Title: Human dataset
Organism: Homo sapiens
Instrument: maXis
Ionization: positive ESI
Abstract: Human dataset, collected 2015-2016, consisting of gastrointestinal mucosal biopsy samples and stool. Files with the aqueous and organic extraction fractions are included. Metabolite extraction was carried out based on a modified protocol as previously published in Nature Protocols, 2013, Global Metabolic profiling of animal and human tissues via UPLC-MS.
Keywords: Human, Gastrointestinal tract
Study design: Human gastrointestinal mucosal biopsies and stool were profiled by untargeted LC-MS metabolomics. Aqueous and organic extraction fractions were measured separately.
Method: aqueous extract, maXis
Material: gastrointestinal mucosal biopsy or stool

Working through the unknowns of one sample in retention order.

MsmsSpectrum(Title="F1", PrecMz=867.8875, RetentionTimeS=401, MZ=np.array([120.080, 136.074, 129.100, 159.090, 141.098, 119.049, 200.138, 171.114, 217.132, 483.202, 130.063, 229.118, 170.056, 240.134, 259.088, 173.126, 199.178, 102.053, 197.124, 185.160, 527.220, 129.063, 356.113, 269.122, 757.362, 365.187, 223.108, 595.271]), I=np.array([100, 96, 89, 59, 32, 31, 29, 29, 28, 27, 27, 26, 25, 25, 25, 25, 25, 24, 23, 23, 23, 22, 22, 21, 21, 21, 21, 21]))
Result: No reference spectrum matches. Formula: undetermined. Small ions: 120.080 C8H10N+, 102.053 C4H8NO2+.

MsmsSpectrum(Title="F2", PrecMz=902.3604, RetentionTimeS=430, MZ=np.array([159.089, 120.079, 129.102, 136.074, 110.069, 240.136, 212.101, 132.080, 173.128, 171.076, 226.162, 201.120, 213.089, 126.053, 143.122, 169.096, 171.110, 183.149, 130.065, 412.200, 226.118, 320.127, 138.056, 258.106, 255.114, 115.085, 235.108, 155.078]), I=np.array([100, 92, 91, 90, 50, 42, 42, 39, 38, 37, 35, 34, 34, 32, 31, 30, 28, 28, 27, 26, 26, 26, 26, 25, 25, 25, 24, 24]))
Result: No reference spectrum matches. Formula: undetermined. Small ions: 138.056 C7H8NO2+, 130.065 C9H8N+.

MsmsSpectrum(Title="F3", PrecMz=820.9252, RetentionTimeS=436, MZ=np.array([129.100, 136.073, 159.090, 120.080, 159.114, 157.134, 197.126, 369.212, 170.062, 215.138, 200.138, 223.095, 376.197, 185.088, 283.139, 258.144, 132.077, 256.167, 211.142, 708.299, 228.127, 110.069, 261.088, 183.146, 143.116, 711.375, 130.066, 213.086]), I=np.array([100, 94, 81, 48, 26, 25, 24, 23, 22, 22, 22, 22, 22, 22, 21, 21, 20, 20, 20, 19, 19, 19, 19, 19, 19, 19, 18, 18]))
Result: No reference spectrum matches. Formula: undetermined. Small ions: 157.134 C8H17N2O+.

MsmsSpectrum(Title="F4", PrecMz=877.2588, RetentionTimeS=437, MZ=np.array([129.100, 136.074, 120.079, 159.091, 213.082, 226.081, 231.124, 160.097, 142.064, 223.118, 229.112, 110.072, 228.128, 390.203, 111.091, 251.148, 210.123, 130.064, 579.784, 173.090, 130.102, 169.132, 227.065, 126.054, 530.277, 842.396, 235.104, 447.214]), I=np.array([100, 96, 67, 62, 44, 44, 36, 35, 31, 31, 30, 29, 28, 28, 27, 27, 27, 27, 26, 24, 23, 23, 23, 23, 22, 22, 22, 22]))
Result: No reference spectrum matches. Formula: undetermined. Small ions: 159.091 C10H11N2+, 111.091 C6H11N2+.

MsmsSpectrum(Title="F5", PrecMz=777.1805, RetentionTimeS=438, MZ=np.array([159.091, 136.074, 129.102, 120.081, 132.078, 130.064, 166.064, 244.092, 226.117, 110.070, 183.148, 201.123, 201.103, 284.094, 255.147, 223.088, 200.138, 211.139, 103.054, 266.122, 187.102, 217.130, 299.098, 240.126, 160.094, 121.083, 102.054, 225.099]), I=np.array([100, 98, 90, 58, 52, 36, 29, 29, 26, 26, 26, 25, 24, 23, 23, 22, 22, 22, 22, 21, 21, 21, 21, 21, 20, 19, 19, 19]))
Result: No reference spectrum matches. Formula: undetermined. Small ions: 120.081 C8H10N+, 103.054 C8H7+, 102.054 C4H8NO2+.

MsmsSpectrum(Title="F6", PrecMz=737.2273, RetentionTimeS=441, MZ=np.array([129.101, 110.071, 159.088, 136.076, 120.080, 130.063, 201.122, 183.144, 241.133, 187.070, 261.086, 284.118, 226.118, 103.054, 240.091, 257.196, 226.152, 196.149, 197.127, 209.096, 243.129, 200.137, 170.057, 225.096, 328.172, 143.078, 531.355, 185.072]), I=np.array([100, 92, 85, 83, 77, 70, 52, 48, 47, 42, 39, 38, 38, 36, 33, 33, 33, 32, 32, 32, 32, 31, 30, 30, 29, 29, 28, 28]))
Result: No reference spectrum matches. Formula: undetermined. Small ions: 120.080 C8H10N+, 103.054 C8H7+.

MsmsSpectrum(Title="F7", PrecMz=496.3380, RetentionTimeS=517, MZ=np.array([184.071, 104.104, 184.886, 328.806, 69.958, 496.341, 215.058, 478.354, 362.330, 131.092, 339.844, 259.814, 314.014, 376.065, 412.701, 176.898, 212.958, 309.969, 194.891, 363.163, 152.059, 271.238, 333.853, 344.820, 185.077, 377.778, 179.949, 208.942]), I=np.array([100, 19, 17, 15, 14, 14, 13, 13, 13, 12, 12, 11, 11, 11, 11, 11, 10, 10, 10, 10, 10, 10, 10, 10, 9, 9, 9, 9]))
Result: Best ion formula, uncertain: C24H51NO7P+. Some main peaks are unassigned, so the spectrum may be mixed.
